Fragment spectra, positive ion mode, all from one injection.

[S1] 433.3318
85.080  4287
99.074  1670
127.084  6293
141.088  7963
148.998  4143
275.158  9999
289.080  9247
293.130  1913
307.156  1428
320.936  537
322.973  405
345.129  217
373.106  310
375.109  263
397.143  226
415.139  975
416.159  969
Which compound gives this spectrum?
Best ion formula, uncertain: C27H45O4+. A better scan would help confirm this. Much of the strong signal is not assigned to this ion. Eluted at 15.1 min.

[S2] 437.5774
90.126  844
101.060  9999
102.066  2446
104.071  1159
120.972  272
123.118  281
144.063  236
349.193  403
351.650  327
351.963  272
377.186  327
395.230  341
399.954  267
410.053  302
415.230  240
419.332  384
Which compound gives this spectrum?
By mass alone: 104.071 C4H10NO2+, 101.060 C5H9O2+. Eluted at 14.5 min.

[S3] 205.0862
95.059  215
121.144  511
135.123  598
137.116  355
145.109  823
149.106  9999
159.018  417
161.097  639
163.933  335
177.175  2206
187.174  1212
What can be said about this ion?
Best ion formula, uncertain: C12H13O3+. A better scan would help confirm this. Much of the strong signal is not assigned to this ion. Eluted at 15.1 min.

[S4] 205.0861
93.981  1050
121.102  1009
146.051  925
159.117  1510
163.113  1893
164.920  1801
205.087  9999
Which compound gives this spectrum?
Best ion formula, uncertain: C12H13O3+. A better scan would help confirm this. Eluted at 14.9 min.

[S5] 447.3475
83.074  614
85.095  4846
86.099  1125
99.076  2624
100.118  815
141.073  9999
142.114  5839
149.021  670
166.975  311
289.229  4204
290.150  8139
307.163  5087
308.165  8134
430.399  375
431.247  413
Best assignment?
Ion formula C28H47O4+; adduct and structure open. A better scan would help confirm this. Much of the strong signal is not assigned to this ion. Eluted at 14.9 min.

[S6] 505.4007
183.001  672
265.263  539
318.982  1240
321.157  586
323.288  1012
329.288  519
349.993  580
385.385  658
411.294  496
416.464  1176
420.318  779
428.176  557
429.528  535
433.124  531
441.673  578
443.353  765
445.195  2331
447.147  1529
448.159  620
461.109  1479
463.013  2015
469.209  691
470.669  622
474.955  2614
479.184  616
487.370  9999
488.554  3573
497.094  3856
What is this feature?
Best ion formula, uncertain: C30H53N2O4+. A better scan would help confirm this. Eluted at 15.1 min.

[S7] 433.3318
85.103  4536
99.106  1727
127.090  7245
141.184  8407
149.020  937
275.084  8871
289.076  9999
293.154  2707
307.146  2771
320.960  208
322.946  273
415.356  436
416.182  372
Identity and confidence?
Best ion formula, uncertain: C27H45O4+. A better scan would help confirm this. Much of the strong signal is not assigned to this ion. Eluted at 14.3 min.

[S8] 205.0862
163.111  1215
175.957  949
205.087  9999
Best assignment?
Best ion formula, uncertain: C12H13O3+. A better scan would help confirm this. Eluted at 14.6 min.

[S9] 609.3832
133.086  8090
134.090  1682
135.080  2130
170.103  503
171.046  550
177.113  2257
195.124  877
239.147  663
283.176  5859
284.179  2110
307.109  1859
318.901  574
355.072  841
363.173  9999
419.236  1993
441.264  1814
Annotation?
By mass alone: 135.080 C9H11O+, 133.086 C6H13O3+. Eluted at 15.0 min.

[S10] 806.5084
152.007  521 [C3H3N3NaO3+]
219.175  391 [C15H23O+]
241.157  442 [C15H22NaO+]
370.175  2228 [C18H25N3NaO4+]
588.343  1639
806.509  9999 [precursor]
Annotation?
[M+Na]+ of C48H69N3O6; a weak lead is CC(C)Cc1cc(Cn2c(=O)n(Cc3cc(CC(C)C)c(O)c(C(C)(C)C)c3)c(=O)n(Cc3cc(CC(C)C)c(O)c(C(C)(C)C)c3)c2=O)cc(C(C)(C)C)c1O or something close to it. Class: Benzene and substituted derivatives. Eluted at 14.4 min.
Candidates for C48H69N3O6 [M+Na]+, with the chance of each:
Irganox 3114, CC(C)(C)c1cc(Cn2c(=O)n(Cc3cc(C(C)(C)C)c(O)c(C(C)(C)C)c3)c(=O)n(Cc3cc(C(C)(C)C)c(O)c(C(C)(C)C)c3)c2=O)cc(C(C)(C)C)c1O (0.30)
CC(C)Cc1cc(Cn2c(=O)n(Cc3cc(CC(C)C)c(O)c(C(C)(C)C)c3)c(=O)n(Cc3cc(CC(C)C)c(O)c(C(C)(C)C)c3)c2=O)cc(C(C)(C)C)c1O (0.03)
something else (0.67)

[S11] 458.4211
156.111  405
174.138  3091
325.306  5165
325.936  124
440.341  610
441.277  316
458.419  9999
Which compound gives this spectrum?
Ion formula C27H56NO4+; adduct and structure open. A better scan would help confirm this. Eluted at 14.6 min.

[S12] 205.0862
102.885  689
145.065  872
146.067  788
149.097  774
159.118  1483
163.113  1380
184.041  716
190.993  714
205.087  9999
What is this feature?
Best ion formula, uncertain: C12H13O3+. A better scan would help confirm this. Eluted at 15.1 min.

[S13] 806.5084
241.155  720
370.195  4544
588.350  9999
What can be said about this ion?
Best ion formula, uncertain: C48H69N3NaO6+. A better scan would help confirm this. Eluted at 14.4 min.

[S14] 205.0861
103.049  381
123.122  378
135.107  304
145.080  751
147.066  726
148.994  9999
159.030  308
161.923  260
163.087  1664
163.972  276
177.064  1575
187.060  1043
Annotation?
Best ion formula, uncertain: C12H13O3+. A better scan would help confirm this. Much of the strong signal is not assigned to this ion. Eluted at 14.4 min.

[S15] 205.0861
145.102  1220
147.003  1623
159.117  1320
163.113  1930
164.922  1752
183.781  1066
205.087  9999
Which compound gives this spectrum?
Best ion formula, uncertain: C12H13O3+. A better scan would help confirm this. Eluted at 14.4 min.

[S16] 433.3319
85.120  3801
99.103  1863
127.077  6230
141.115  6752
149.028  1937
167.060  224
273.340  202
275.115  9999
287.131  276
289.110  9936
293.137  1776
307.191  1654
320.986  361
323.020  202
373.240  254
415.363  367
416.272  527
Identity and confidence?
Best ion formula, uncertain: C27H45O4+. A better scan would help confirm this. Much of the strong signal is not assigned to this ion. Eluted at 14.7 min.

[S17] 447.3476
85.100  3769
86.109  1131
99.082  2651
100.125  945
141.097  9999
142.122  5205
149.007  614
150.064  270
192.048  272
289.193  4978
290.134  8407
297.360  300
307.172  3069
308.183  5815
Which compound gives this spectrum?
Best ion formula, uncertain: C28H47O4+. A better scan would help confirm this. Much of the strong signal is not assigned to this ion. Eluted at 15.1 min.

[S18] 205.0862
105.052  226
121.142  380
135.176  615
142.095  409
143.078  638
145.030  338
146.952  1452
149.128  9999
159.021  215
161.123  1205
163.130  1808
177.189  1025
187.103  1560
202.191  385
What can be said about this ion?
Best ion formula, uncertain: C12H13O3+. A better scan would help confirm this. Much of the strong signal is not assigned to this ion. Eluted at 14.7 min.

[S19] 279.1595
149.024  9999 [C8H5O3+]
279.159  261 [precursor]
Which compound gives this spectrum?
Likely formula C16H22O4 ([M+H]+, ion C16H23O4+). Eluted at 14.7 min.
Candidates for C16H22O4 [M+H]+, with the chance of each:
Dibutyl phthalate, CCCCOC(=O)c1ccccc1C(=O)OCCCC (0.27)
Diisobutyl phthalate, CC(C)COC(=O)c1ccccc1C(=O)OCC(C)C (0.07)
Octyl hydrogen phthalate, CCCCCCCCOC(=O)c1ccccc1C(=O)O (0.06)
something else (0.60)

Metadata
Mass spectrometer: LTQ Velos ETD
Preparation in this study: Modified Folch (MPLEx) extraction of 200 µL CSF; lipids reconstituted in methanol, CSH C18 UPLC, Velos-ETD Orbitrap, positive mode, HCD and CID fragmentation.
Sample: run type: pooled QC; method: lipidomics LC-MS/MS positive mode
Title: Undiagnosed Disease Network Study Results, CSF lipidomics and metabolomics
